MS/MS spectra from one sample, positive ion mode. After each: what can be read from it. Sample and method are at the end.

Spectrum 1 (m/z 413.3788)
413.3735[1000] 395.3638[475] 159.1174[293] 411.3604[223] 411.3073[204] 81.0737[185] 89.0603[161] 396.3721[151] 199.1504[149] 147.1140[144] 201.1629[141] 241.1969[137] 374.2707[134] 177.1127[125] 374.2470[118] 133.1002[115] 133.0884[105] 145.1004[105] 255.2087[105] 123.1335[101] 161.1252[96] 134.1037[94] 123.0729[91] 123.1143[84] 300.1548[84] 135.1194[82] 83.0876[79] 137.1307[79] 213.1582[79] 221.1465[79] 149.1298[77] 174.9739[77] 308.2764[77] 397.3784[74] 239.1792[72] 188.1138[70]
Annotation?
Tentative composition C29H49O+. Retention time: 6.7 min.

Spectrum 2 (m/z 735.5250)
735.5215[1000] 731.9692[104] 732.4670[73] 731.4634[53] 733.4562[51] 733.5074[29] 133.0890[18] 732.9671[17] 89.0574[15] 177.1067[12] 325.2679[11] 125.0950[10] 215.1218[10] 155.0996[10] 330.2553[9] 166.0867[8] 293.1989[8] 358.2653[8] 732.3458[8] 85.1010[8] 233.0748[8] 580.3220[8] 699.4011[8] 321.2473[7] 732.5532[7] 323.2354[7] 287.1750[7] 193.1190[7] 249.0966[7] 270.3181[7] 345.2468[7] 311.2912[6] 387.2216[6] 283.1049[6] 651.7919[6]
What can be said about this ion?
Fragments with one fitting formula: 166.0867 C9H12NO2+, 85.1010 C6H13+. Retention time: 6.7 min.

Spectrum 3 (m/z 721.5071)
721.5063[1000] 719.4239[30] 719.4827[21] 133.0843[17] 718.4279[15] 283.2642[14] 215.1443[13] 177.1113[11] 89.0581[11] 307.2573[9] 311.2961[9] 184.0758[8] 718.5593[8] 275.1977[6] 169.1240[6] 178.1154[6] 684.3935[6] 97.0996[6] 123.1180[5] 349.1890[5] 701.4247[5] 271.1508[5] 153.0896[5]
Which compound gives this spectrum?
Tentative composition C36H74NaO12+. This ion alone may not settle the call. Retention time: 6.7 min.

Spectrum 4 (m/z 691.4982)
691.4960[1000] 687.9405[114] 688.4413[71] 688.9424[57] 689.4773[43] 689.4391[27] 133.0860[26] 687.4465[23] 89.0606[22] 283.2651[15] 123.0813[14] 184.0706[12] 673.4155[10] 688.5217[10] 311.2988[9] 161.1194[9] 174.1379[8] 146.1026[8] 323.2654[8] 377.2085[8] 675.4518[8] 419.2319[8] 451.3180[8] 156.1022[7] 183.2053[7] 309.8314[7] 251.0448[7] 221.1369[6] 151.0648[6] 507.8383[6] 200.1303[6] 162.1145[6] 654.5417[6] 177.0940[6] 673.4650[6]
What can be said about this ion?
Fragments with one fitting formula: 156.1022 C8H14NO2+, 133.0860 C6H13O3+. Possible markers: 133.0860 (polyethylene glycol unit). Retention time: 6.7 min.

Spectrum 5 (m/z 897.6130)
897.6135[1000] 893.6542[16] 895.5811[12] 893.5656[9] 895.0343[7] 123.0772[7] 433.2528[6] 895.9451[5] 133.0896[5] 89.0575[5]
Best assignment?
Tentative composition C44H90NaO16+. This ion alone may not settle the call. Retention time: 6.8 min.

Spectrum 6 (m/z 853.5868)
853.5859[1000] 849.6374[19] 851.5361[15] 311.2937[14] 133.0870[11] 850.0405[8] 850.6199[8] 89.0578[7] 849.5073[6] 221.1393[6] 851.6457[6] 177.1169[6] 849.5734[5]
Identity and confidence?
Tentative composition C42H86NaO15+. This ion alone may not settle the call. Retention time: 6.8 min.

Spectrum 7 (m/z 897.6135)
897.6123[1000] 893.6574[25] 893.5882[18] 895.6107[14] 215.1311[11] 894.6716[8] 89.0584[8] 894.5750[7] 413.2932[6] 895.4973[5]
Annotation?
Tentative composition C44H90NaO16+. This ion alone may not settle the call. Retention time: 6.8 min.

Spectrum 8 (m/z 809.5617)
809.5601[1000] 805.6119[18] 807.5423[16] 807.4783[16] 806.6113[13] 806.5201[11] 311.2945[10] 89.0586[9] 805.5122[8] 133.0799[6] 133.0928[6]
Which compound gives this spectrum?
Tentative composition C40H82NaO14+. This ion alone may not settle the call. Retention time: 6.8 min.

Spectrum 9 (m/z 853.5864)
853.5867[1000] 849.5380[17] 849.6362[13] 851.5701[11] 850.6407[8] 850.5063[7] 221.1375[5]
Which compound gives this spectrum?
Tentative composition C42H86NaO15+. This ion alone may not settle the call. Retention time: 6.8 min.

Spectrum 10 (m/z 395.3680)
395.3673[1000](precursor) 159.1162[133](C12H15+) 145.1001[128](C11H13+) 133.1015[74](C10H13+) 81.0698[68](C6H9+) 147.1183[58] 255.2101[49](C19H27+ loss of C10H20) 89.0589[47] 161.1316[42](C12H17+) 111.1146[30] 377.3222[30] 173.1325[27](C13H17+) 275.2771[27] 83.0849[26](C6H11+) 109.0981[26] 157.1017[25](C12H13+) 105.0696[24](C8H9+) 125.1307[23] 241.1939[22](C18H25+ loss of C11H22) 199.1488[22] 85.1018[21](C6H13+) 119.0852[21](C9H11+) 117.0715[20] 95.0862[20](C7H11+) 97.1006[19](C7H13+) 297.2574[19](C22H33+ loss of C7H14) 131.0856[18](C10H11+) 171.1204[18] 201.1680[18] 227.1768[17] 177.1137[16] 99.0781[16] 213.1646[16] 121.1001[15](C9H13+) 187.1519[15] 139.1463[15]
What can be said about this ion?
Tentative composition C29H47+. Class: Steroids and steroid derivatives. Confidence 0.88. Retention time: 6.8 min.
Possible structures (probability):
- Ikshusterol, CCC(CCC(C)C1CCC2C3C(O)C=C4CC(O)CCC4(C)C3CCC12C)C(C)C as [M+H-2H2O]+ (19%)
- Stigmast-4-ene-3,6-diol, CCC(CCC(C)C1CCC2C3CC(O)C4=CC(O)CCC4(C)C3CCC12C)C(C)C as [M+H-2H2O]+ (4%)
- CCC(CCC(C)C1CCC2C3C=CC4=CC=CCC4(C)C3CCC12C)C(C)C as [M+H]+ (4%)
- something else (73%)

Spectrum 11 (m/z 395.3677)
395.3678[1000](precursor) 145.1006[125](C11H13+) 159.1151[88] 133.1010[78](C10H13+) 147.1166[54](C11H15+) 81.0690[54](C6H9+) 131.0857[42](C10H11+) 255.2112[36](C19H27+ loss of C10H20) 173.1332[36] 117.0689[33](C9H9+) 109.1000[32](C8H13+) 125.1314[31](C9H17+) 275.2719[30](C20H35+ loss of C9H12) 161.1317[28](C12H17+) 85.1018[28](C6H13+) 213.1657[27] 289.2883[27](C21H37+ loss of C8H10) 121.1009[25](C9H13+) 187.1501[24] 149.1329[24](C11H17+) 135.1158[21](C10H15+) 199.1473[21](C15H19+ loss of C14H28) 157.1005[21](C12H13+) 99.1170[20](C7H15+) 111.1154[19] 89.0583[19] 123.1165[19](C9H15+) 201.1623[18] 99.0793[18] 215.1807[15] 119.0847[15](C9H11+) 105.0701[15](C8H9+) 241.1924[15] 107.0876[15] 185.1282[15] 235.2431[14]
What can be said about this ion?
Tentative composition C29H47+. Class: Steroids and steroid derivatives. Confidence 0.88. Retention time: 6.8 min.
Possible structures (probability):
- Ikshusterol, CCC(CCC(C)C1CCC2C3C(O)C=C4CC(O)CCC4(C)C3CCC12C)C(C)C as [M+H-2H2O]+ (19%)
- Stigmast-4-ene-3,6-diol, CCC(CCC(C)C1CCC2C3CC(O)C4=CC(O)CCC4(C)C3CCC12C)C(C)C as [M+H-2H2O]+ (4%)
- CCC(CCC(C)C1CCC2C3C=CC4=CC=CCC4(C)C3CCC12C)C(C)C as [M+H]+ (4%)
- something else (73%)

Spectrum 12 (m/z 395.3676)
395.3676[1000](precursor) 145.1019[221] 159.1175[181](C12H15+) 133.1008[157](C10H13+) 81.0697[132](C6H9+) 131.0848[86](C10H11+) 97.1002[74](C7H13+) 147.1177[71] 173.1343[71] 241.1937[58](C18H25+ loss of C11H22) 107.0854[55](C8H11+) 199.1464[52] 95.0867[51] 255.2127[47] 161.1304[43] 157.1005[40](C12H13+) 123.1163[36](C9H15+) 275.2746[36] 227.1806[35] 119.0814[34] 155.0987[34] 105.0695[33](C8H9+) 111.1158[32](C8H15+) 125.1324[30](C9H17+) 247.2405[30](C18H31+ loss of C11H16) 213.1606[30] 187.1480[29](C14H19+) 129.0712[28] 137.1273[28] 135.1177[26] 91.0558[25] 83.0849[24](C6H11+) 93.0680[24] 121.1002[24](C9H13+) 89.0616[23] 85.1016[23](C6H13+)
What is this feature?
The ion is C29H47+. This scan alone may not settle the call. Confidence 0.95. Retention time: 6.8 min.

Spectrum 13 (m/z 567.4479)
89.0595[1000](C4H9O2+) 133.0858[799](C6H13O3+) 177.1109[559](C8H17O4+) 283.2639[538] 271.2629[501](C17H35O2+) 371.2271[490](C16H35O9+ loss of C14H28) 85.1004[408](C6H13+) 567.4472[331](precursor) 227.2371[212](C15H31O+) 372.2365[192] 178.1179[184] 315.2873[183](C19H39O3+) 99.1160[181](C7H15+) 309.2821[163] 183.2045[158] 565.3715[155] 90.0605[141] 124.0819[140] 228.2395[130] 564.3459[122] 563.8787[120] 87.0431[113](C4H7O2+) 221.1389[113](C10H21O5+) 329.3079[112] 95.0848[109](C7H11+) 272.2570[109] 113.1290[105] 316.3044[105] 131.1052[104] 284.2668[97] 239.1451[95] 257.2503[95] 147.1022[92](C7H15O3+) 86.1049[89] 125.1332[89] 111.1156[86](C8H15+)
Annotation?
C30H63O9+; most likely C30H62O9 as [M+H]+. No structure assigned. This scan alone may not settle the call. Confidence 0.75. Retention time: 6.9 min.
Possible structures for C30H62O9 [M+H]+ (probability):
- CCCCCCCCCCCCCCOCCOCCOCCOCCOCCOCCOCCOCCO (32%)
- something else (68%)

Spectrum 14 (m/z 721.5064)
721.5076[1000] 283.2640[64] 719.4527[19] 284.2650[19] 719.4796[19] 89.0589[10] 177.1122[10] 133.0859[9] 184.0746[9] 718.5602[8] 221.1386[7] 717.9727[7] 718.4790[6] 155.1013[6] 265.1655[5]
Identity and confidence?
Tentative composition C36H74NaO12+. This ion alone may not settle the call. Retention time: 7.0 min.

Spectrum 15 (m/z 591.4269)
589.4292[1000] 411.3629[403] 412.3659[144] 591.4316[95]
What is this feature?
C35H59O7+; most likely C35H58O7 as [M+H]+. No structure assigned. Some main peaks are unassigned, so the spectrum may be mixed. Retention time: 7.0 min.
